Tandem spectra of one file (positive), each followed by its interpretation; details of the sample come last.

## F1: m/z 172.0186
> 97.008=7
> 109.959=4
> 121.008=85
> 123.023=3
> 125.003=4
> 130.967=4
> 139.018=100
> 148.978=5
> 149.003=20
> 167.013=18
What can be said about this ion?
Likely calcium adduct ion: CaC7H6N3+. Eluted at 31 s.

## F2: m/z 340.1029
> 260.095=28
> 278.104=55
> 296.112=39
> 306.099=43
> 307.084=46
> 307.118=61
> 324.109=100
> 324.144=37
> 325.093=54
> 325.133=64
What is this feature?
Ion formula probably C15H18NO8+. Eluted at 142 s.

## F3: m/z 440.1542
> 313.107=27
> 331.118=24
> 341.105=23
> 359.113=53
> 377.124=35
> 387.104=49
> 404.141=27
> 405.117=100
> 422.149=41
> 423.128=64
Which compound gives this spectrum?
Unknown. Eluted at 180 s.

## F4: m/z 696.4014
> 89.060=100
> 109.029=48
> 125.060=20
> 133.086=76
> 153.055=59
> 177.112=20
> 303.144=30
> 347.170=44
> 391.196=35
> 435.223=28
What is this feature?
By mass alone: 133.086 C6H13O3+, 125.060 C7H9O2+, 109.029 C6H5O2+, 89.060 C4H9O2+. Possible markers: 133.086 (polyethylene glycol unit), 89.060 (polyethylene glycol unit). Eluted at 252 s.

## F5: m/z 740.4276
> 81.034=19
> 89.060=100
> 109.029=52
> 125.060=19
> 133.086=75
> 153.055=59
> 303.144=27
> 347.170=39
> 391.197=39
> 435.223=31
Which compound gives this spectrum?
By mass alone: 153.055 C8H9O3+, 133.086 C6H13O3+, 125.060 C7H9O2+, 109.029 C6H5O2+, 89.060 C4H9O2+, 81.034 C5H5O+. Possible markers: 133.086 (polyethylene glycol unit), 89.060 (polyethylene glycol unit). Eluted at 261 s.

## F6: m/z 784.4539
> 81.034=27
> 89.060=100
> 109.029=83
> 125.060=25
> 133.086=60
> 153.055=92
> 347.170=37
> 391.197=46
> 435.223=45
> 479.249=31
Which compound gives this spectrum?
By mass alone: 153.055 C8H9O3+, 133.086 C6H13O3+, 125.060 C7H9O2+, 109.029 C6H5O2+, 89.060 C4H9O2+, 81.034 C5H5O+. Possible markers: 133.086 (polyethylene glycol unit), 89.060 (polyethylene glycol unit). Eluted at 270 s.

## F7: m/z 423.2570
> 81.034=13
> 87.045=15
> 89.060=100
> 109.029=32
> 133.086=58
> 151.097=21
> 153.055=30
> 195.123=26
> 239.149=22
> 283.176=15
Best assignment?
By mass alone: 153.055 C8H9O3+, 133.086 C6H13O3+, 109.029 C6H5O2+, 89.060 C4H9O2+, 87.045 C4H7O2+, 81.034 C5H5O+. Possible markers: 133.086 (polyethylene glycol unit), 89.060 (polyethylene glycol unit). Eluted at 273 s.

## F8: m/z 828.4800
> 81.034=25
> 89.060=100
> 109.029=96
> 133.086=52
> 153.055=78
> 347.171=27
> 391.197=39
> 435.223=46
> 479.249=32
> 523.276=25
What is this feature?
By mass alone: 153.055 C8H9O3+, 133.086 C6H13O3+, 109.029 C6H5O2+, 89.060 C4H9O2+, 81.034 C5H5O+. Possible markers: 133.086 (polyethylene glycol unit), 89.060 (polyethylene glycol unit). Eluted at 273 s.

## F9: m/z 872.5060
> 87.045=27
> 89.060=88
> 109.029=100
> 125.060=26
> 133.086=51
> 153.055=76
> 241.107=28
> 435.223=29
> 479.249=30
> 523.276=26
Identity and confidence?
By mass alone: 153.055 C8H9O3+, 133.086 C6H13O3+, 125.060 C7H9O2+, 109.029 C6H5O2+, 89.060 C4H9O2+, 87.045 C4H7O2+. Possible markers: 133.086 (polyethylene glycol unit), 89.060 (polyethylene glycol unit). Eluted at 285 s.

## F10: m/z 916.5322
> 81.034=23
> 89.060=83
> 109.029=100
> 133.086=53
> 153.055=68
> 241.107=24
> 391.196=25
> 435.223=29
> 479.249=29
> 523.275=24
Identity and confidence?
By mass alone: 153.055 C8H9O3+, 133.086 C6H13O3+, 109.029 C6H5O2+, 89.060 C4H9O2+, 81.034 C5H5O+. Possible markers: 133.086 (polyethylene glycol unit), 89.060 (polyethylene glycol unit). Eluted at 290 s.

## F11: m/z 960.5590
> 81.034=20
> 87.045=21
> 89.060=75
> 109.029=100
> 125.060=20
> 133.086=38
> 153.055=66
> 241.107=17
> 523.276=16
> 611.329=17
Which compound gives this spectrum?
By mass alone: 153.055 C8H9O3+, 133.086 C6H13O3+, 125.060 C7H9O2+, 109.029 C6H5O2+, 89.060 C4H9O2+, 87.045 C4H7O2+, 81.034 C5H5O+. Possible markers: 133.086 (polyethylene glycol unit), 89.060 (polyethylene glycol unit). Eluted at 298 s.

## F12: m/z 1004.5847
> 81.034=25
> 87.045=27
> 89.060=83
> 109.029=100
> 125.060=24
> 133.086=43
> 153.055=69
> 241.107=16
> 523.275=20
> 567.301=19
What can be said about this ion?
By mass alone: 133.086 C6H13O3+, 125.060 C7H9O2+, 109.029 C6H5O2+, 89.060 C4H9O2+, 87.045 C4H7O2+, 81.034 C5H5O+. Possible markers: 133.086 (polyethylene glycol unit), 89.060 (polyethylene glycol unit). Eluted at 302 s.

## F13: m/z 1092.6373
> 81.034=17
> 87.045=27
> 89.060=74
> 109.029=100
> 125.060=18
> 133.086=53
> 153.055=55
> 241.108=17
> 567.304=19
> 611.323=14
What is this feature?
By mass alone: 153.055 C8H9O3+, 133.086 C6H13O3+, 125.060 C7H9O2+, 109.029 C6H5O2+, 89.060 C4H9O2+, 87.045 C4H7O2+, 81.034 C5H5O+. Possible markers: 133.086 (polyethylene glycol unit), 89.060 (polyethylene glycol unit). Eluted at 313 s.

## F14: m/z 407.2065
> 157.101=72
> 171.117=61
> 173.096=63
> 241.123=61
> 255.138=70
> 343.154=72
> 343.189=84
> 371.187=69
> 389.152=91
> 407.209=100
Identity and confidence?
Likely formula C22H30O7 ([M+H]+, ion C22H31O7+). Eluted at 418 s.
Annotated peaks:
407.209 precursor
371.187 C22H27O5+
241.123 C16H17O2+
171.117 C13H15+

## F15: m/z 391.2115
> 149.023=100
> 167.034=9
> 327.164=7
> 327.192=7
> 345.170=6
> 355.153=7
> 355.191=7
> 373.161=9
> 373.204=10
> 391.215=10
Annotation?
Likely formula C22H30O6 ([M+H]+, ion C22H31O6+). Eluted at 461 s.
Annotated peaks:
391.215 precursor
355.191 C22H27O4+
345.170 C20H25O5+
167.034 C8H7O4+
149.023 C8H5O3+

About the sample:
Source given for the study: environmental samples
MS platform: Q Exactive
Preparation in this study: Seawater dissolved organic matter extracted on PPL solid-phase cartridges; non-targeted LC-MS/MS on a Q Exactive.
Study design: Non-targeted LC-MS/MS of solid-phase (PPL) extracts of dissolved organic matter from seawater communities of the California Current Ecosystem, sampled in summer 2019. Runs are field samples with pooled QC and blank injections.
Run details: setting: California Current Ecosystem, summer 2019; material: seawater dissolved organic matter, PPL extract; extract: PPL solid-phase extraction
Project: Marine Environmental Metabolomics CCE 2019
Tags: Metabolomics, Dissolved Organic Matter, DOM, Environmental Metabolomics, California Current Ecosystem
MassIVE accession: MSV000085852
